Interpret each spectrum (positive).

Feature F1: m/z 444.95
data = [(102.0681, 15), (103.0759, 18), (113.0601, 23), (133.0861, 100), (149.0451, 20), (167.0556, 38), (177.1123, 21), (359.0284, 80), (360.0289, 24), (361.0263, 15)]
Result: Fragments with one fitting formula: 149.0451 C5H9O5+, 113.0601 C6H9O2+, 103.0759 C5H11O2+. Retention 5.9 min.

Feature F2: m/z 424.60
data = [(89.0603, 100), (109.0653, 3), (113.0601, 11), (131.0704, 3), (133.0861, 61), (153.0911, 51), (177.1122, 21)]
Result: Fragments with one fitting formula: 113.0601 C6H9O2+, 89.0603 C4H9O2+. Retention 5.9 min.

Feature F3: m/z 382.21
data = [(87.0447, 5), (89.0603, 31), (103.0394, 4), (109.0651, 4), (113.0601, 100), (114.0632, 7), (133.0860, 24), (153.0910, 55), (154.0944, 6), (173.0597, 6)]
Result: Fragments with one fitting formula: 113.0601 C6H9O2+, 89.0603 C4H9O2+, 87.0447 C4H7O2+. Retention 5.9 min.

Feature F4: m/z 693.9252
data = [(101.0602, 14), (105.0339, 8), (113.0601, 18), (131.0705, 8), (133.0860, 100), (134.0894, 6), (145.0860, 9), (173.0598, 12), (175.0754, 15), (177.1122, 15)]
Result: Fragments with one fitting formula: 113.0601 C6H9O2+, 101.0602 C5H9O2+. Retention 6.0 min.

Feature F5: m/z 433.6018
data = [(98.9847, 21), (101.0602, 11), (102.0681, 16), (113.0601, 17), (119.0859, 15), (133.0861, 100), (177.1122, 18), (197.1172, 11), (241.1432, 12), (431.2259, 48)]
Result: Fragments with one fitting formula: 119.0859 C9H11+, 113.0601 C6H9O2+, 101.0602 C5H9O2+. Retention 5.9 min.

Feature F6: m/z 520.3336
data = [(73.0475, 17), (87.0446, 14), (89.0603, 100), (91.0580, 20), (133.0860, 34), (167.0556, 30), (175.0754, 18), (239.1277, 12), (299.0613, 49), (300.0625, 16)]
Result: Fragments with one fitting formula: 89.0603 C4H9O2+, 87.0446 C4H7O2+. Retention 6.1 min.

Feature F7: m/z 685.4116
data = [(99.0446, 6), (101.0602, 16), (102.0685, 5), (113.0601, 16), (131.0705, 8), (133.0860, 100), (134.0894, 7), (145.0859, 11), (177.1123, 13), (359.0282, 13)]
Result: Fragments with one fitting formula: 113.0601 C6H9O2+, 101.0602 C5H9O2+, 99.0446 C5H7O2+. Retention 6.0 min.

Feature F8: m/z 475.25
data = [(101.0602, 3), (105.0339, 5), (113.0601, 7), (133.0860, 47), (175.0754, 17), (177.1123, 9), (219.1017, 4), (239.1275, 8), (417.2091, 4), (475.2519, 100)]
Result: Fragments with one fitting formula: 113.0601 C6H9O2+, 101.0602 C5H9O2+. Retention 6.0 min.

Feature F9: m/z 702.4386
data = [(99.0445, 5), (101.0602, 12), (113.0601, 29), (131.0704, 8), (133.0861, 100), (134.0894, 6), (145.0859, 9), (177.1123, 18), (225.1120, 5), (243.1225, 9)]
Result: Fragments with one fitting formula: 113.0601 C6H9O2+, 101.0602 C5H9O2+. Retention 6.0 min.

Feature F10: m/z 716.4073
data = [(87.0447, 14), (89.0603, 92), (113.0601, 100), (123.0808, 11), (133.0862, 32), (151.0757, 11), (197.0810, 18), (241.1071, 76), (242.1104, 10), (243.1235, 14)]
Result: Fragments with one fitting formula: 123.0808 C8H11O+, 113.0601 C6H9O2+, 89.0603 C4H9O2+, 87.0447 C4H7O2+. Retention 5.9 min.

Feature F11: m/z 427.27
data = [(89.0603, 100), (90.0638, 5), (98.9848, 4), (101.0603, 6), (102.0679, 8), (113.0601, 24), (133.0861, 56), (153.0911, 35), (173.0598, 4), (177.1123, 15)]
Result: Fragments with one fitting formula: 113.0601 C6H9O2+, 101.0603 C5H9O2+, 89.0603 C4H9O2+. Retention 5.9 min.

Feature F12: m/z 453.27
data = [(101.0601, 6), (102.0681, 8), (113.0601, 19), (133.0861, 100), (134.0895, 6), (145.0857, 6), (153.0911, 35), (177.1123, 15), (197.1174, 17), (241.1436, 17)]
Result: Fragments with one fitting formula: 113.0601 C6H9O2+, 101.0601 C5H9O2+. Retention 6.0 min.

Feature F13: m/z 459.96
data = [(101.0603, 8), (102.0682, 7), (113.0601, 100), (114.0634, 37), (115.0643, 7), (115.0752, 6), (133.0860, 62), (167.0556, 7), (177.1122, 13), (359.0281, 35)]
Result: Fragments with one fitting formula: 113.0601 C6H9O2+, 101.0603 C5H9O2+. Retention 6.0 min.

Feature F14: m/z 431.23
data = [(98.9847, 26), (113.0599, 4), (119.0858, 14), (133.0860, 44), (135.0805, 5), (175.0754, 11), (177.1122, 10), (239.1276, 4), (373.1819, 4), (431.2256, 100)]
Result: Fragments with one fitting formula: 119.0858 C9H11+, 113.0599 C6H9O2+. Retention 5.8 min.

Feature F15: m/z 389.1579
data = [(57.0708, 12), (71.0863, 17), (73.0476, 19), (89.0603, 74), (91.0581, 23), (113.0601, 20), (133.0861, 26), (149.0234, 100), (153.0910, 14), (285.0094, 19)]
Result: Fragments with one fitting formula: 113.0601 C6H9O2+, 89.0603 C4H9O2+, 71.0863 C5H11+, 57.0708 C4H9+. Retention 6.1 min.

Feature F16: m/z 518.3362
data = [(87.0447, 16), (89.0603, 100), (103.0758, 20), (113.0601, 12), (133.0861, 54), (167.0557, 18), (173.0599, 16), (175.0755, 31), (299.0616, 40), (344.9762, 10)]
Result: Fragments with one fitting formula: 113.0601 C6H9O2+, 103.0758 C5H11O2+, 89.0603 C4H9O2+, 87.0447 C4H7O2+. Retention 6.0 min.

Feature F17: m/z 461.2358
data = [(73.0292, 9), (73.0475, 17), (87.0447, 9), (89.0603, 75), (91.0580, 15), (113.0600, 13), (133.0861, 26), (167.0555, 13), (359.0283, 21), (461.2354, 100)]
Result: Fragments with one fitting formula: 113.0600 C6H9O2+, 89.0603 C4H9O2+, 87.0447 C4H7O2+, 73.0292 C3H5O2+. Retention 5.9 min.

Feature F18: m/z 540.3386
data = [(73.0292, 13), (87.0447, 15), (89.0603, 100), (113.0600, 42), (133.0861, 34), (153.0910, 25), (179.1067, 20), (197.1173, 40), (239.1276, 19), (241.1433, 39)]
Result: Fragments with one fitting formula: 113.0600 C6H9O2+, 89.0603 C4H9O2+, 87.0447 C4H7O2+, 73.0292 C3H5O2+. Retention 6.0 min.

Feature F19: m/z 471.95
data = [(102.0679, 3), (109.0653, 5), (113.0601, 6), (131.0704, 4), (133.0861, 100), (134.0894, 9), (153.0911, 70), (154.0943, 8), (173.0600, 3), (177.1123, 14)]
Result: Fragments with one fitting formula: 113.0601 C6H9O2+, 109.0653 C7H9O+. Retention 6.1 min.

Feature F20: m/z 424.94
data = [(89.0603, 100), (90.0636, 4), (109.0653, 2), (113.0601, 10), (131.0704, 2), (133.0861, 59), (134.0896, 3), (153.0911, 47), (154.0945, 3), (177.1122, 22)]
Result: Fragments with one fitting formula: 113.0601 C6H9O2+, 89.0603 C4H9O2+. Retention 5.9 min.

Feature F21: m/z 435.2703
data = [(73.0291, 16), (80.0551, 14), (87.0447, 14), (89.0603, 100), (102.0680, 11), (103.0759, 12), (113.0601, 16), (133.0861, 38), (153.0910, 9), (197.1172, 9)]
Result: Fragments with one fitting formula: 113.0601 C6H9O2+, 103.0759 C5H11O2+, 89.0603 C4H9O2+, 87.0447 C4H7O2+, 73.0291 C3H5O2+. Retention 5.9 min.

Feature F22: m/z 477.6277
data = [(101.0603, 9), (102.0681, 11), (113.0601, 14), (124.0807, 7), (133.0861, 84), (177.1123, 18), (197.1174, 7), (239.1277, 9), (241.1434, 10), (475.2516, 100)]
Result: Fragments with one fitting formula: 113.0601 C6H9O2+, 101.0603 C5H9O2+. Retention 6.1 min.

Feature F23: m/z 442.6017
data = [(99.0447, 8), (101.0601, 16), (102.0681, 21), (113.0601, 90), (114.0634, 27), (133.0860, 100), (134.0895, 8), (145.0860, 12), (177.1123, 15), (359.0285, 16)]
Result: Fragments with one fitting formula: 113.0601 C6H9O2+, 101.0601 C5H9O2+, 99.0447 C5H7O2+. Retention 6.0 min.

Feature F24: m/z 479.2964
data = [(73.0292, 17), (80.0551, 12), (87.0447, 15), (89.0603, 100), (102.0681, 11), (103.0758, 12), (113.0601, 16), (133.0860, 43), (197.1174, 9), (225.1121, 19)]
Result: Fragments with one fitting formula: 113.0601 C6H9O2+, 103.0758 C5H11O2+, 89.0603 C4H9O2+, 87.0447 C4H7O2+, 73.0292 C3H5O2+. Retention 6.0 min.

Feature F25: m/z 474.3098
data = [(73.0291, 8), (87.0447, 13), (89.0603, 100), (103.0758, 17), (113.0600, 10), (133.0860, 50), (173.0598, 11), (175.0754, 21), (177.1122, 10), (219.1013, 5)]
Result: Fragments with one fitting formula: 113.0600 C6H9O2+, 103.0758 C5H11O2+, 89.0603 C4H9O2+, 87.0447 C4H7O2+, 73.0291 C3H5O2+. Retention 5.9 min.

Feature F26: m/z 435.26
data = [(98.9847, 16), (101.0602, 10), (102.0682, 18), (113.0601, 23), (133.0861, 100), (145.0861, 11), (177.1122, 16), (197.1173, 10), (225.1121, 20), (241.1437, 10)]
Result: Fragments with one fitting formula: 113.0601 C6H9O2+, 101.0602 C5H9O2+. Retention 5.9 min.

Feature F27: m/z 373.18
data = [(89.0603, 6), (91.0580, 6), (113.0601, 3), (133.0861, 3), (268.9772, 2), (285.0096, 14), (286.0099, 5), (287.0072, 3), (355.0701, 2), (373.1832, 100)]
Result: Fragments with one fitting formula: 113.0601 C6H9O2+, 89.0603 C4H9O2+. Retention 6.0 min.

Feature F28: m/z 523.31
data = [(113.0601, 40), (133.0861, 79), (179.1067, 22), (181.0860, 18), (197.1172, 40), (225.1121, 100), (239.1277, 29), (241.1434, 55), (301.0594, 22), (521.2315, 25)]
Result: Fragments with one fitting formula: 113.0601 C6H9O2+. Retention 6.0 min.

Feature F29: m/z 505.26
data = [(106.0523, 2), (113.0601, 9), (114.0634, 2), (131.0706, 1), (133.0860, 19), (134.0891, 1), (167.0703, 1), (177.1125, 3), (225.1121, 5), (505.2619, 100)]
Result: Fragments with one fitting formula: 131.0706 C6H11O3+, 113.0601 C6H9O2+. Retention 6.0 min.

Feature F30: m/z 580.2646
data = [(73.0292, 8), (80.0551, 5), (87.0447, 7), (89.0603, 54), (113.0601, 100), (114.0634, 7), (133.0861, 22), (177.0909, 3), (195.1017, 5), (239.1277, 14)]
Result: Fragments with one fitting formula: 113.0601 C6H9O2+, 89.0603 C4H9O2+, 87.0447 C4H7O2+, 73.0292 C3H5O2+. Retention 6.0 min.

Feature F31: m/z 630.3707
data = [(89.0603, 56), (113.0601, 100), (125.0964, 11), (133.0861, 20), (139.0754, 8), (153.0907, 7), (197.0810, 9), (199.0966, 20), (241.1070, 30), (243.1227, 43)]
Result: Fragments with one fitting formula: 125.0964 C8H13O+, 113.0601 C6H9O2+, 89.0603 C4H9O2+. Retention 5.9 min.

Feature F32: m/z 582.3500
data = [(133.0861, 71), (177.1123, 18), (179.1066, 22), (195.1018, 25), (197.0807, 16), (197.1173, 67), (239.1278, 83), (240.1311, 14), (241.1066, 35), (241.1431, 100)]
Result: Not annotated. Retention 6.0 min.

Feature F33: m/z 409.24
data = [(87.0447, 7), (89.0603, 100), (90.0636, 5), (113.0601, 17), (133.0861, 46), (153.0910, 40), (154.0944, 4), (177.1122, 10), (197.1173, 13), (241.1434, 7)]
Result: Fragments with one fitting formula: 113.0601 C6H9O2+, 89.0603 C4H9O2+, 87.0447 C4H7O2+. Retention 5.9 min.

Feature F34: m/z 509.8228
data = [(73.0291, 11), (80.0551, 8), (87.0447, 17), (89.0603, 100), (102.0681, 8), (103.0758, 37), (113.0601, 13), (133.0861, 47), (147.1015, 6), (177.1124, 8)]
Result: Fragments with one fitting formula: 113.0601 C6H9O2+, 103.0758 C5H11O2+, 89.0603 C4H9O2+, 87.0447 C4H7O2+, 73.0291 C3H5O2+. Retention 6.0 min.

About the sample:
Organism or sample type: Theonella swinhoei
Mass spectrometer: Q Exactive
Preparation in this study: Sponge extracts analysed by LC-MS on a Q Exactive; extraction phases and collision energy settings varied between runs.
Project: Theonella swinhoei (white chemotype)
Accession: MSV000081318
